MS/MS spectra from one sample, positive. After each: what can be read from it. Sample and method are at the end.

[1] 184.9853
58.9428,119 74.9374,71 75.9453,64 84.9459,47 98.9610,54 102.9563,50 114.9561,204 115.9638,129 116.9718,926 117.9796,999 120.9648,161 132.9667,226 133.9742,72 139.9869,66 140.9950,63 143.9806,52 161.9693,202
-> Reads as inorganic or metal-containing ion. Retention 462 s.

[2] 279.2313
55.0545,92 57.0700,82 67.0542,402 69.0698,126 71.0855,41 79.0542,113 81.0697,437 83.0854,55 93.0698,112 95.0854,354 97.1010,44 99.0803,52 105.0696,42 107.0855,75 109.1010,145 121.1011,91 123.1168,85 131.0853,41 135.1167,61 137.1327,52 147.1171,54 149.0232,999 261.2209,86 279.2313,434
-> Composition C18H31O2+; not identified further. Class: Fatty Acyls. Retention 461 s.
Assigned peaks: 55.0545 = C4H7+; 57.0700 = C4H9+; 67.0542 = C5H7+; 69.0698 = C5H9+; 71.0855 = C5H11+; 79.0542 = C6H7+; 81.0697 = C6H9+; 83.0854 = C6H11+; 93.0698 = C7H9+; 95.0854 = C7H11+; 97.1010 = C7H13+; 99.0803 = C6H11O+; 105.0696 = C8H9+; 107.0855 = C8H11+; 109.1010 = C8H13+; 121.1011 = C9H13+; 123.1168 = C9H15+; 131.0853 = C10H11+; 135.1167 = C10H15+; 137.1327 = C10H17+; 147.1171 = C11H15+; 261.2209 = C18H29O+ (loss of H2O); 279.2313 = precursor

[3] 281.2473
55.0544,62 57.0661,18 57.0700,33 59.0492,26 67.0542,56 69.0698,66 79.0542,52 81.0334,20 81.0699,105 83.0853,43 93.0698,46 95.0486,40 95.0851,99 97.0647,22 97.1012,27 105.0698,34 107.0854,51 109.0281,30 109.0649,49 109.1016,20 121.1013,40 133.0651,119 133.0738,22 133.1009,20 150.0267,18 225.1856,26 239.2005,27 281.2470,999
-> Composition C18H33O2+; not identified further. Retention 462 s.
Assigned peaks: 55.0544 = C4H7+; 57.0700 = C4H9+; 59.0492 = C3H7O+; 67.0542 = C5H7+; 69.0698 = C5H9+; 79.0542 = C6H7+; 81.0334 = C5H5O+; 81.0699 = C6H9+; 83.0853 = C6H11+; 93.0698 = C7H9+; 95.0486 = C6H7O+; 95.0851 = C7H11+; 97.0647 = C6H9O+; 97.1012 = C7H13+; 105.0698 = C8H9+; 107.0854 = C8H11+; 109.0649 = C7H9O+; 109.1016 = C8H13+; 121.1013 = C9H13+; 133.1009 = C10H13+; 225.1856 = C14H25O2+ (loss of C4H8); 239.2005 = C15H27O2+ (loss of C3H6); 281.2470 = precursor

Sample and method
Organism or sample type: Mus musculus
Mass spectrometer: Q Exactive
Genotype: wild type
Material: feces
Extract: 70% methanol
Title: BAAT knockout mouse metabolome
Repository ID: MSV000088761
